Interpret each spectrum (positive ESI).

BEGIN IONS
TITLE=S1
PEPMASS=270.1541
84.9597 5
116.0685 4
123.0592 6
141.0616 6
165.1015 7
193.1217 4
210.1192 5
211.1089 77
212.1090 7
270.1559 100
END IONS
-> Best ion formula, uncertain: C11H20N5O3+. A better scan would help confirm this. tR 37 s.

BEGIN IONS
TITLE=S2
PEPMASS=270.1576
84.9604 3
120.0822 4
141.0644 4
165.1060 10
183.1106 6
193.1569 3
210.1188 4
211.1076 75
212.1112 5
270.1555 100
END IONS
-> Ion C11H20N5O3+, likely [M+H]+ of C11H19N5O3; structure open. A better scan would help confirm this. (p = 0.80). tR 39 s.
Annotated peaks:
  211.1076 = C10H15N2O3+ loss of CH5N3
  270.1555 = C11H20N5O3+ precursor

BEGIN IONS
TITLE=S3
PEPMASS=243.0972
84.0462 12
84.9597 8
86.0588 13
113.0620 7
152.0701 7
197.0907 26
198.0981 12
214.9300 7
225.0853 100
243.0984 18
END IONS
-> Ion C10H15N2O5+, likely [M+H]+ of C10H14N2O5; structure open. A better scan would help confirm this. (p = 0.90). tR 48 s.
Annotated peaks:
  152.0701 = C8H10NO2+ loss of C2H5NO3
  197.0907 = C9H13N2O3+ loss of CH2O2
  225.0853 = C10H13N2O4+ loss of H2O
  243.0984 = C10H15N2O5+ precursor
Candidates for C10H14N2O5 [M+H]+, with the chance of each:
  O=C(O)CCC1NC(=O)C2CC(O)CN2C1=O (in silico): 13%
  none of these: 87%

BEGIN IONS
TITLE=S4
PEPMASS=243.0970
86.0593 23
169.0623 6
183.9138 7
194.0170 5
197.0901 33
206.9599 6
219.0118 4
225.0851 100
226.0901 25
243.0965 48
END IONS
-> Ion C10H15N2O5+, likely [M+H]+ of C10H14N2O5; structure open. A better scan would help confirm this. (p = 0.90). tR 49 s.
Annotated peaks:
  86.0593 = C4H8NO+ loss of C6H7NO4
  225.0851 = C10H13N2O4+ loss of H2O
  243.0965 = C10H15N2O5+ precursor
Candidates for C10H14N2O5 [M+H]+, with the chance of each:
  O=C(O)CCC1NC(=O)C2CC(O)CN2C1=O (in silico): 12%
  none of these: 88%

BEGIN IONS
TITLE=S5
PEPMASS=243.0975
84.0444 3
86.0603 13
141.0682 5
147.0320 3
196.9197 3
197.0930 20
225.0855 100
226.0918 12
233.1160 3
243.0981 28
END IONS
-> Ion C10H15N2O5+, likely [M+H]+ of C10H14N2O5; structure open. A better scan would help confirm this. (p = 0.89). tR 51 s.
Annotated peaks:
  86.0603 = C4H8NO+ loss of C6H7NO4
  225.0855 = C10H13N2O4+ loss of H2O
  243.0981 = C10H15N2O5+ precursor
Candidates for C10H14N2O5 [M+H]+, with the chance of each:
  O=C(O)CCC1NC(=O)C2CC(O)CN2C1=O (in silico): 12%
  none of these: 88%

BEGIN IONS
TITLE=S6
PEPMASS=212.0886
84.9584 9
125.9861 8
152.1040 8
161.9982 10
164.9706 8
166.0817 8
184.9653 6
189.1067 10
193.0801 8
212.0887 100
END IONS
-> Composition C8H15NNaO4+; not identified further. Another ion of the same compound would help confirm this. tR 71 s.

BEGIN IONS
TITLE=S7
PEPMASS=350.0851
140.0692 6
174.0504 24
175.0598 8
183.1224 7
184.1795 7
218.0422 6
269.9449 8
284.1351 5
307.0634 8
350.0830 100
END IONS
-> [M+Na]+ of C14H17NO8; a weak lead is Acetaminophen glucuronide, CC(=O)Nc1ccc(OC2OC(C(=O)O)C(O)C(O)C2O)cc1 or something close to it. tR 80 s.

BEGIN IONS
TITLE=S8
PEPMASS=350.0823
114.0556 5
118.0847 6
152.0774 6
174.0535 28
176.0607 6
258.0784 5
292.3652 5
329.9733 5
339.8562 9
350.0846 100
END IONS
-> Composition C14H17NNaO8+; not identified further. A better scan would help confirm this. tR 81 s.

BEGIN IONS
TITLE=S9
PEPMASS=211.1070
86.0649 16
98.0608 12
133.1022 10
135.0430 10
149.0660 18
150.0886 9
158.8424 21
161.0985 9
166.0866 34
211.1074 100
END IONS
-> Best ion formula, uncertain: C10H15N2O3+. A better scan would help confirm this. tR 82 s.

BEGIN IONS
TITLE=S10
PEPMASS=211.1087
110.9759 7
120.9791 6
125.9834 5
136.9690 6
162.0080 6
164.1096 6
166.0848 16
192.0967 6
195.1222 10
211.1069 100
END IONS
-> Best ion formula, uncertain: C10H15N2O3+. A better scan would help confirm this. tR 84 s.

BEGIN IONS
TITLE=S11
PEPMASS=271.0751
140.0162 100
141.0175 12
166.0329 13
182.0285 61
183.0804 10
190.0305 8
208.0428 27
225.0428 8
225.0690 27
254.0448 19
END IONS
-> Best ion formula, uncertain: C11H15N2O4S+. This spectrum alone may not be enough to confirm it. (p = 0.62). tR 92 s.
Annotated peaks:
  140.0162 = C6H6NOS+ loss of C5H9NO3
  190.0305 = C10H8NOS+ loss of CH7NO3
  208.0428 = C10H10NO2S+ loss of CH5NO2
  225.0690 = C10H13N2O2S+ loss of CH2O2

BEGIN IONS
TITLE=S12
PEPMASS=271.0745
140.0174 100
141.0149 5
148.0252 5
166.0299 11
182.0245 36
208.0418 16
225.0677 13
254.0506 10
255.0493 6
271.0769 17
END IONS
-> Best ion formula, uncertain: C11H15N2O4S+. This spectrum alone may not be enough to confirm it. tR 96 s.

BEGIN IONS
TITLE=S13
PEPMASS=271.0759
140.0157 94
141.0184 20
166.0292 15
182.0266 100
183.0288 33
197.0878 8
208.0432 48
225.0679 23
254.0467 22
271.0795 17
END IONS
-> [M+H]+ of C11H14N2O4S, probably 3-(Cystein-S-yl)paracetamol, CC(=O)Nc1ccc(O)c(SCC(N)C(=O)O)c1. (p = 0.76). tR 96 s.
Annotated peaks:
  140.0157 = C6H6NOS+ loss of C5H9NO3
  182.0266 = C8H8NO2S+ from *Sc1cc(NC(C)=O)ccc1O
  208.0432 = C10H10NO2S+ loss of CH5NO2
  225.0679 = C10H13N2O2S+ loss of CH2O2
  254.0467 = C11H12NO4S+ loss of NH3
Candidates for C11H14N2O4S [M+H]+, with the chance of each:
  3-(Cystein-S-yl)paracetamol, CC(=O)Nc1ccc(O)c(SCC(N)C(=O)O)c1: 76%
  none of these: 24%

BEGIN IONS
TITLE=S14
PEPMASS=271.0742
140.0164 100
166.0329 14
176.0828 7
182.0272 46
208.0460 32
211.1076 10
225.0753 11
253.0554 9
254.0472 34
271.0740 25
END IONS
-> [M+H]+ of C11H14N2O4S, probably 3-(Cystein-S-yl)paracetamol, CC(=O)Nc1ccc(O)c(SCC(N)C(=O)O)c1. (p = 0.73). tR 98 s.
Annotated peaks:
  140.0164 = C6H6NOS+ loss of C5H9NO3
  182.0272 = C8H8NO2S+ from *Sc1cc(NC(C)=O)ccc1O
  211.1076 = C10H15N2O3+ loss of COS
  254.0472 = C11H12NO4S+ loss of NH3
  271.0740 = C11H15N2O4S+ precursor
Candidates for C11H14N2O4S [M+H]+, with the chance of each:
  3-(Cystein-S-yl)paracetamol, CC(=O)Nc1ccc(O)c(SCC(N)C(=O)O)c1: 73%
  none of these: 27%

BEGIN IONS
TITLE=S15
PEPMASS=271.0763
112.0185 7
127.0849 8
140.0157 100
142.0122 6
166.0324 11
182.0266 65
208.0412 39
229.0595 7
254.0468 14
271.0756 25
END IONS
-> [M+H]+ of C11H14N2O4S, probably 3-(Cystein-S-yl)paracetamol, CC(=O)Nc1ccc(O)c(SCC(N)C(=O)O)c1. (p = 0.75). tR 114 s.
Annotated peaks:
  140.0157 = C6H6NOS+ loss of C5H9NO3
  142.0122 = C5H4NO4+ loss of C6H11NS
  166.0324 = C8H8NOS+ loss of C3H7NO3
  182.0266 = C8H8NO2S+ from *Sc1cc(NC(C)=O)ccc1O
  208.0412 = C10H10NO2S+ loss of CH5NO2
  254.0468 = C11H12NO4S+ loss of NH3
  271.0756 = C11H15N2O4S+ precursor
Candidates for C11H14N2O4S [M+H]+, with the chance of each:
  3-(Cystein-S-yl)paracetamol, CC(=O)Nc1ccc(O)c(SCC(N)C(=O)O)c1: 75%
  none of these: 25%

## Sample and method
Sample origin: Homo sapiens
Mass spectrometer: maXis
Study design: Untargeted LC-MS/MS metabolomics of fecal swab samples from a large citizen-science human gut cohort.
Material: feces
Clinical group: unhealthy (not otherwise specified)
Extract: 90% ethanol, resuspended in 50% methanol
Title: AmericanGut3K dataset
